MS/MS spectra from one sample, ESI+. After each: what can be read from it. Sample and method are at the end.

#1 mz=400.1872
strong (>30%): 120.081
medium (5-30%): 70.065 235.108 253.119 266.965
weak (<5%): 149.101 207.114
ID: [M+H]+ of C21H25N3O5; probably Phe-Ser-Phe, NC(Cc1ccccc1)C(=O)NC(CO)C(=O)NC(Cc1ccccc1)C(=O)O or a near isomer. Class: Polypeptides. Retention time: 166 s.
Ranked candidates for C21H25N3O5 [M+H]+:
  73% Phe-Ser-Phe, NC(Cc1ccccc1)C(=O)NC(CO)C(=O)NC(Cc1ccccc1)C(=O)O
  27% not listed
Peak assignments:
  70.065 = C4H8N+
  120.081 = C8H10N+
  235.108 = C12H15N2O3+
  253.119 = C12H17N2O4+

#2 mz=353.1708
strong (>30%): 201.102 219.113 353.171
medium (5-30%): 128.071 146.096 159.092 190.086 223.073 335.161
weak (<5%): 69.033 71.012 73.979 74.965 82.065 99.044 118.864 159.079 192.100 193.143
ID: Likely formula C17H24N2O6 ([M+H]+, ion C17H25N2O6+). Retention time: 166 s.
Peak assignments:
  69.033 = C4H5O+
  128.071 = C6H10NO2+
  146.096 = C10H12N+
  159.092 = C10H11N2+
  190.086 = C11H12NO2+
  201.102 = C12H13N2O+
  219.113 = C12H15N2O2+
  353.171 = C17H25N2O6+ (precursor)

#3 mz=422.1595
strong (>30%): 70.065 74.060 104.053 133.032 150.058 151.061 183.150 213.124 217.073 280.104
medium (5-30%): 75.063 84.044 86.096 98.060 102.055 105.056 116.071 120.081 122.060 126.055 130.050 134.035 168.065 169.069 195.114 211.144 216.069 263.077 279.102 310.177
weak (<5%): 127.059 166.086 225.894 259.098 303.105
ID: Likely formula C16H27N3O8S ([M+H]+, ion C16H28N3O8S+). Class: Carboxylic acids and derivatives. A better scan would help confirm this. Retention time: 167 s.
Peak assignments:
  70.065 = C4H8N+
  74.060 = C3H8NO+
  84.044 = C4H6NO+
  86.096 = C5H12N+
  98.060 = C5H8NO+
  102.055 = C4H8NO2+
  104.053 = C4H10NS+
  116.071 = C5H10NO2+
  120.081 = C8H10N+
  122.060 = C7H8NO+
  126.055 = C6H8NO2+
  130.050 = C5H8NO3+
  133.032 = C5H9O2S+
  150.058 = C5H12NO2S+
  166.086 = C9H12NO2+
  168.065 = C8H10NO3+
  183.150 = C10H19N2O+
  211.144 = C11H19N2O2+
  213.124 = C10H17N2O3+
  216.069 = C9H14NO3S+
  217.073 = C12H11NO3+•
  280.104 = C13H16N2O5+•

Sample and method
Organism or sample type: Amycolatopsis japonicum
MS platform: Orbitrap ID-X
Preparation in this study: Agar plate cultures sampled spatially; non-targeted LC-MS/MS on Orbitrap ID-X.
Sample: setting: agar plate
Study: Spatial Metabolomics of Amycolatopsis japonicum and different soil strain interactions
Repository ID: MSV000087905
